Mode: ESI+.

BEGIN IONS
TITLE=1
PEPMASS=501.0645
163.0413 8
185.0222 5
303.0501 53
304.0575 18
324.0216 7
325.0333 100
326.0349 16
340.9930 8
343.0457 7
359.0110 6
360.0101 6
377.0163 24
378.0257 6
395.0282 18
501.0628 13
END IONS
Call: [M+Na]+ of C21H18O13; a weak lead is Quercetin-3-O-glucuronide, O=C(O)C1OC(Oc2c(-c3ccc(O)c(O)c3)oc3cc(O)cc(O)c3c2=O)C(O)C(O)C1O or something close to it. Likely class: Flavonoids. Confidence 0.62. It comes off at 3.8 min.
Ranked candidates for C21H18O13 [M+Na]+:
- Quercetin-3-O-glucuronide, O=C(O)C1OC(Oc2c(-c3ccc(O)c(O)c3)oc3cc(O)cc(O)c3c2=O)C(O)C(O)C1O, p=0.30
- Hypolaetin 8-glucuronide, O=C(O)C1OC(Oc2c(O)cc(O)c3c(=O)cc(-c4ccc(O)c(O)c4)oc23)C(O)C(O)C1O, p=0.07
- O=C(O)C1OC(Oc2cc3oc(-c4ccc(O)c(O)c4)cc(=O)c3c(O)c2O)C(O)C(O)C1O, p=0.05
- none of these, p=0.58
Fragment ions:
- 501.0628 = C21H18NaO13+ precursor
- 343.0457 = C17H11O8+
- 325.0333 = C17H9O7+
- 304.0575 = C15H12O7+•
- 303.0501 = C15H11O7+

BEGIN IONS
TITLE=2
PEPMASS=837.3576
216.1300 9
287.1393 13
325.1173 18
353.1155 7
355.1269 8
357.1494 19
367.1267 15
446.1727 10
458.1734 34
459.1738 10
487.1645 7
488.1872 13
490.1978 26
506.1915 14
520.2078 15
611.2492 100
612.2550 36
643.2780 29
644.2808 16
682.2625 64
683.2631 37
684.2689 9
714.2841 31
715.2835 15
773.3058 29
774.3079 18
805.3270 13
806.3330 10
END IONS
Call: Best ion formula, uncertain: C42H53N4O14+. Confidence 0.69. It comes off at 4.6 min.
Fragment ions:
- 805.3270 = C41H49N4O13+ (loss of CH4O)
- 714.2841 = C35H44N3O13+
- 682.2625 = C39H40NO10+
- 644.2808 = C32H42N3O11+
- 643.2780 = C40H39N2O6+
- 520.2078 = C28H30N3O7+
- 506.1915 = C27H28N3O7+
- 488.1872 = C20H30N3O11+
- 487.1645 = C19H27N4O11+
- 458.1734 = C31H24NO3+
- 367.1267 = C17H21NO8+•
- 355.1269 = C19H19N2O5+
- 325.1173 = C18H17N2O4+
- 287.1393 = C16H19N2O3+

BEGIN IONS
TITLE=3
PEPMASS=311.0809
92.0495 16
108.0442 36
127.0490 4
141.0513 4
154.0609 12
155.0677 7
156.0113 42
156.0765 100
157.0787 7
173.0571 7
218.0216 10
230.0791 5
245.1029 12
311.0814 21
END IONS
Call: [M+H]+ of C12H14N4O4S, probably Sulfadimethoxine, COc1cc(NS(=O)(=O)c2ccc(N)cc2)nc(OC)n1. Likely class: Benzene and substituted derivatives. Confidence 0.79. It comes off at 4.4 min.
Ranked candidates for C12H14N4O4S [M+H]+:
- Sulfadimethoxine, COc1cc(NS(=O)(=O)c2ccc(N)cc2)nc(OC)n1, p=0.79
- sulphamoprine, COc1cc(OC)nc(NS(=O)(=O)c2ccc(N)cc2)n1, p=0.09
- Sulfadoxine, COc1ncnc(NS(=O)(=O)c2ccc(N)cc2)c1OC, p=0.05
- none of these, p=0.07
Fragment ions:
- 311.0814 = C12H15N4O4S+ precursor
- 245.1029 = C12H13N4O2+ (loss of H2O2S)
- 156.0765 = C6H10N3O2+ from *Nc1cc(OC)nc(OC)n1
- 156.0113 = C6H6NO2S+ from *S(=O)(=O)c1ccc(N)cc1
- 154.0609 = C6H8N3O2+ from *Nc1cc(OC)nc(OC)n1
- 108.0442 = C6H6NO+
- 92.0495 = C6H6N+ from *c1ccc(N)cc1

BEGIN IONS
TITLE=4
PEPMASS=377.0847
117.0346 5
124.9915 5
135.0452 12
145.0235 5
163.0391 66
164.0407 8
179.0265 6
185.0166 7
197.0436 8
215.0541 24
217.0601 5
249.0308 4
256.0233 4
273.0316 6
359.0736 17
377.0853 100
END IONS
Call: Tentatively Chlorogenic Acid, O=C(C=Cc1ccc(O)c(O)c1)OC1CC(O)(C(=O)O)CC(O)C1O (C16H18O9, [M+Na]+). Confidence 0.55. It comes off at 2.1 min.
Ranked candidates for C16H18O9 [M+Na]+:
- Chlorogenic Acid, O=C(C=Cc1ccc(O)c(O)c1)OC1CC(O)(C(=O)O)CC(O)C1O, p=0.55
- Cryptochlorogenic acid, O=C(C=Cc1ccc(O)c(O)c1)OC1C(O)CC(O)(C(=O)O)CC1O, p=0.13
- 1-Caffeoylquinic acid, O=C(C=Cc1ccc(O)c(O)c1)OC1(C(=O)O)CC(O)C(O)C(O)C1, p=0.05
- none of these, p=0.27
Fragment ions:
- 377.0853 = C16H18NaO9+ precursor
- 359.0736 = C16H16NaO8+ (loss of H2O)
- 215.0541 = C9H11O6+
- 197.0436 = C9H9O5+
- 163.0391 = C9H7O3+

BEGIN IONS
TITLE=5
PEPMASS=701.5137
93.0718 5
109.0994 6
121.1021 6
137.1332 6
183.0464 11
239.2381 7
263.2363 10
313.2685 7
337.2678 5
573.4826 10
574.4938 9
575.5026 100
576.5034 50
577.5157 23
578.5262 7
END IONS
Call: [M+H]+ of C39H73O8P; a weak lead is 1-palmitoyl-2-linoleoyl-glycero-3-phosphoethanol, CCCCCC=CCC=CCCCCCCCC(=O)OC(COC(=O)CCCCCCCCCCCCCCC)COP(=O)(O)OCC or something close to it. Confidence 0.55. It comes off at 8.9 min.
Ranked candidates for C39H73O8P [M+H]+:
- 1-palmitoyl-2-linoleoyl-glycero-3-phosphoethanol, CCCCCC=CCC=CCCCCCCCC(=O)OC(COC(=O)CCCCCCCCCCCCCCC)COP(=O)(O)OCC, p=0.55
- CCCCCC=CCC=CCCCCCCCC(=O)OCC(COP(=O)(O)OCC)OC(=O)CCCCCCCCCCCCCCC, p=0.13
- CCCCCC=CCC=CCCCCCCCC(=O)OC(COC(=O)C(C)CCCCCCCCCCCCC)COP(=O)(O)OCC, p=0.03
- none of these, p=0.29
Fragment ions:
- 575.5026 = C37H67O4+
- 263.2363 = C18H31O+
- 137.1332 = C10H17+

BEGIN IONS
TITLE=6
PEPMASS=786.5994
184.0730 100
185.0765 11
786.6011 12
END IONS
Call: Best ion formula, uncertain: C44H85NO8P+. Another ion of the same compound would help confirm this. Confidence 0.86. It comes off at 8.4 min.
Fragment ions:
- 786.6011 = C44H85NO8P+ precursor
- 184.0730 = C5H15NO4P+

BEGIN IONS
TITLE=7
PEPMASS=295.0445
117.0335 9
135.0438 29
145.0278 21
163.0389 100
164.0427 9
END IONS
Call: Composition C13H11O8+; not identified further. Likely class: Cinnamic acids and derivatives. Confidence 1.00. It comes off at 3.7 min.
Ranked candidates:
- caftaric acid, O=C(C=Cc1ccc(O)c(O)c1)OC(C(=O)O)C(O)C(=O)O as [M+H-H2O]+, p=0.30
- O=C(O)C=C(OC(=O)C=Cc1ccc(O)c(O)c1)C(=O)O as [M+H]+ (in silico), p=0.08
- none of these, p=0.62
Fragment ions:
- 163.0389 = C9H7O3+
- 145.0278 = C9H5O2+
- 135.0438 = C8H7O2+
- 117.0335 = C8H5O+

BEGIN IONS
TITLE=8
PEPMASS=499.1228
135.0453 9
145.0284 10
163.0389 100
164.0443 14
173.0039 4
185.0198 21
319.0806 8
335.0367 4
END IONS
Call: Tentatively Isochlorogenic acid A, O=C(C=Cc1ccc(O)c(O)c1)OC1CC(O)(C(=O)O)CC(OC(=O)C=Cc2ccc(O)c(O)c2)C1O (C25H24O12, [M+H-H2O]+). Likely class: Organooxygen compounds. Confidence 0.63. It comes off at 4.0 min.
Ranked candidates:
- Isochlorogenic acid A, O=C(C=Cc1ccc(O)c(O)c1)OC1CC(O)(C(=O)O)CC(OC(=O)C=Cc2ccc(O)c(O)c2)C1O as [M+H-H2O]+, p=0.63
- 3,4-di-O-caffeoylquinic acid, O=C(C=Cc1ccc(O)c(O)c1)OC1CC(O)(C(=O)O)CC(O)C1OC(=O)C=Cc1ccc(O)c(O)c1 as [M+H-H2O]+, p=0.06
- Cynarin, O=C(C=Cc1ccc(O)c(O)c1)OC1CC(OC(=O)C=Cc2ccc(O)c(O)c2)(C(=O)O)CC(O)C1O as [M+H-H2O]+, p=0.06
- 3,4-Dicaffeoyl-1,5-quinolactone, O=C(C=Cc1ccc(O)c(O)c1)OC1CC2(O)CC(OC2=O)C1OC(=O)C=Cc1ccc(O)c(O)c1 as [M+H]+, p=0.05
- none of these, p=0.20
Fragment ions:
- 319.0806 = C16H15O7+
- 163.0389 = C9H7O3+
- 145.0284 = C9H5O2+

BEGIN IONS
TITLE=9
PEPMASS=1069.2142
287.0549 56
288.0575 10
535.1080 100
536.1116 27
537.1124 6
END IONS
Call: Composition C48H45O28+; not identified further. Some main peaks are unassigned, so the spectrum may be mixed. It comes off at 3.4 min.

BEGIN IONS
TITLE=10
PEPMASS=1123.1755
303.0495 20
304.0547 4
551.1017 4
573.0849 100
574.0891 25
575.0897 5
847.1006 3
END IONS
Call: Composition C48H44NaO30+; not identified further. Some main peaks are unassigned, so the spectrum may be mixed. It comes off at 3.9 min.

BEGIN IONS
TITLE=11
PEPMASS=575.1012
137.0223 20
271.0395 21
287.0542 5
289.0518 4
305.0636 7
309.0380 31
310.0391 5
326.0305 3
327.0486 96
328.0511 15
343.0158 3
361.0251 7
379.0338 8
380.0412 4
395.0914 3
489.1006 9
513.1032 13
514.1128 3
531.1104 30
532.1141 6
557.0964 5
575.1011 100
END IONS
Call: Ion C24H24NaO15+, likely [M+Na]+ of C24H24O15; structure open. Confidence 0.82. It comes off at 3.2 min.
Fragment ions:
- 575.1011 = C24H24NaO15+ precursor
- 531.1104 = C23H24NaO13+ (loss of CO2)
- 489.1006 = C21H22NaO12+ (loss of C3H2O3)
- 361.0251 = C9H13O15+
- 327.0486 = C17H11O7+
- 309.0380 = C17H9O6+
- 305.0636 = C13H14NaO7+
- 287.0542 = C15H11O6+
- 137.0223 = C7H5O3+

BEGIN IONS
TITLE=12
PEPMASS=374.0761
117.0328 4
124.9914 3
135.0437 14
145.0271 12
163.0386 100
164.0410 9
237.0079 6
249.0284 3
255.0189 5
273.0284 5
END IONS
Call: Formula: undetermined. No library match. It comes off at 2.2 min.

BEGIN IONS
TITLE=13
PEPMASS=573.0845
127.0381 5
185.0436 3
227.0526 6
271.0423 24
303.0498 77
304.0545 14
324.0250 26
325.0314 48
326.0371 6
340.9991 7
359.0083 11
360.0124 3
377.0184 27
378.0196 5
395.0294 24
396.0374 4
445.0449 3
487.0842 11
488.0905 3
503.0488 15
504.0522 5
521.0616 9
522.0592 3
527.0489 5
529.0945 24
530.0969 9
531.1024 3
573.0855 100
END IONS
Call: Likely Quercetin 3-O-malonylglucoside, O=C(O)CC(=O)OCC1OC(Oc2c(-c3ccc(O)c(O)c3)oc3cc(O)cc(O)c3c2=O)C(O)C(O)C1O or a close isomer (C24H22O15, [M+Na]+). Likely class: Flavonoids. Confidence 0.88. It comes off at 3.9 min.
Fragment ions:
- 573.0855 = C24H22NaO15+ precursor
- 529.0945 = C23H22NaO13+ (loss of CO2)
- 487.0842 = C21H20NaO12+ (loss of C3H2O3)
- 359.0083 = C9H11O15+
- 340.9991 = C9H9O14+
- 325.0314 = C15H10NaO7+
- 303.0498 = C15H11O7+
- 271.0423 = C9H12NaO8+
- 227.0526 = C8H12NaO6+
- 127.0381 = C6H7O3+

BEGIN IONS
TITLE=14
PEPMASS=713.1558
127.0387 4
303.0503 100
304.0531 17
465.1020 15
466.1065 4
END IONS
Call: [M+H]+ of C30H32O20; a weak lead is O=C(O)CC(=O)OCC1OC(Oc2c(-c3ccc(OC4OC(CO)C(O)C(O)C4O)c(O)c3)oc3cc(O)cc(O)c3c2=O)C(O)C(O)C1O or something close to it. Likely class: Flavonoids. Confidence 0.53. It comes off at 3.3 min.
Ranked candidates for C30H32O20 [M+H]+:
- O=C(O)CC(=O)OCC1OC(Oc2c(-c3ccc(OC4OC(CO)C(O)C(O)C4O)c(O)c3)oc3cc(O)cc(O)c3c2=O)C(O)C(O)C1O, p=0.13
- none of these, p=0.87
Fragment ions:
- 465.1020 = C21H21O12+
- 303.0503 = C15H11O7+

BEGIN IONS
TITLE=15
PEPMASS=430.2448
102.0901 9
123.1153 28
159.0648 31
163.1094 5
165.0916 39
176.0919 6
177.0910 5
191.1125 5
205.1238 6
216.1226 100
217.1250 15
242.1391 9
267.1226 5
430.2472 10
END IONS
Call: [M+H]+ of C21H35NO8, probably COC(=O)CCC(=O)OCCN1C(C)(C)CC(OC(=O)CCC(=O)OC)CC1(C)C. Confidence 0.75. It comes off at 3.9 min.
Ranked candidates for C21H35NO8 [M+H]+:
- COC(=O)CCC(=O)OCCN1C(C)(C)CC(OC(=O)CCC(=O)OC)CC1(C)C, p=0.75
- none of these, p=0.25
Fragment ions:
- 430.2472 = C21H36NO8+ precursor
- 267.1226 = C14H19O5+
- 242.1391 = C12H20NO4+
- 216.1226 = C10H18NO4+
- 177.0910 = C11H13O2+
- 176.0919 = C7H14NO4+
- 165.0916 = C10H13O2+
- 159.0648 = C7H11O4+ from *CCOC(=O)CCC(=O)OC

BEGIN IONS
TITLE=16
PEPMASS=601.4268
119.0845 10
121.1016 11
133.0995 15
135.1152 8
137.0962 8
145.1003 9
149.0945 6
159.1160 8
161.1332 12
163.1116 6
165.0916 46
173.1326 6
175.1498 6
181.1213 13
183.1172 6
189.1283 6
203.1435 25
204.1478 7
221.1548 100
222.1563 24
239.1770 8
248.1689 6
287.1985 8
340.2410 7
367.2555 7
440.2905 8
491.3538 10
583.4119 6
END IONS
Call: Best ion formula, uncertain: C40H57O4+. This scan alone may not settle the call. It comes off at 9.1 min.

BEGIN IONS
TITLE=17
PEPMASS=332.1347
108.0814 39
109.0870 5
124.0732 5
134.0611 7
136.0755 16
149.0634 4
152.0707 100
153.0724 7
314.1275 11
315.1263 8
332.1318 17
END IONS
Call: [M+H]+ of C14H21NO8; a weak lead is Pyridoxine + O-Hex, Cc1ncc(COC2OC(CO)C(O)C(O)C2O)c(CO)c1O or something close to it. Likely class: Pyridines and derivatives. Confidence 0.66. It comes off at 0.3 min.
Ranked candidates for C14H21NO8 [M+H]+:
- Pyridoxine + O-Hex, Cc1ncc(COC2OC(CO)C(O)C(O)C2O)c(CO)c1O, p=0.24
- Cc1ncc(COCC2OC(O)C(O)C(O)C2O)c(CO)c1O, p=0.06
- Cc1ncc(COC2(CO)OC(CO)C(O)C2O)c(CO)c1O, p=0.04
- none of these, p=0.66
Fragment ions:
- 332.1318 = C14H22NO8+ precursor
- 152.0707 = C8H10NO2+
- 136.0755 = C8H10NO+
- 108.0814 = C7H10N+

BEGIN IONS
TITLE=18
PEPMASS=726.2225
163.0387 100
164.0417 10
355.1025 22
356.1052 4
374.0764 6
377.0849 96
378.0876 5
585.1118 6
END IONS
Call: [2M+NH4]+ of C16H18O9; a weak lead is Chlorogenic Acid, O=C(C=Cc1ccc(O)c(O)c1)OC1CC(O)(C(=O)O)CC(O)C1O or something close to it. Another ion of the same compound would help confirm this. Confidence 0.58. It comes off at 2.2 min.
Fragment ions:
- 377.0849 = C18H17O9+
- 355.1025 = C16H19O9+
- 163.0387 = C9H7O3+

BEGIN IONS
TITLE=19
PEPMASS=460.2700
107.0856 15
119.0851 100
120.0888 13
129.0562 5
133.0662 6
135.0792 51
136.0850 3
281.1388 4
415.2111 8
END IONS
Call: Best ion formula, uncertain: C26H38NO6+. This scan alone may not settle the call. Confidence 0.75. It comes off at 6.3 min.
Fragment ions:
- 415.2111 = C24H31O6+ (loss of C2H7N)
- 281.1388 = C15H21O5+
- 135.0792 = C9H11O+
- 119.0851 = C9H11+
- 107.0856 = C8H11+

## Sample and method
Source given for the study: food metagenome
Mass spectrometer: maXis
Study design: Untargeted LC-MS/MS metabolomics of a wide range of fruit, vegetable and other plant foods extracted with ethanol, as part of the Global FoodOmics project. Runs are single food items, with solvent blanks and standard mixes; no treatment comparison is intended.
Preparation in this study: Standard ethanol extraction; C18 reversed-phase UHPLC; Bruker maXis Impact QTOF, positive polarity LC-MS/MS.
Extract: ethanol
Method: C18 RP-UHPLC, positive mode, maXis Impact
Material: LEAF purple leaf lettuce
Title: GFOP - Food - Plate20 fruit/veg
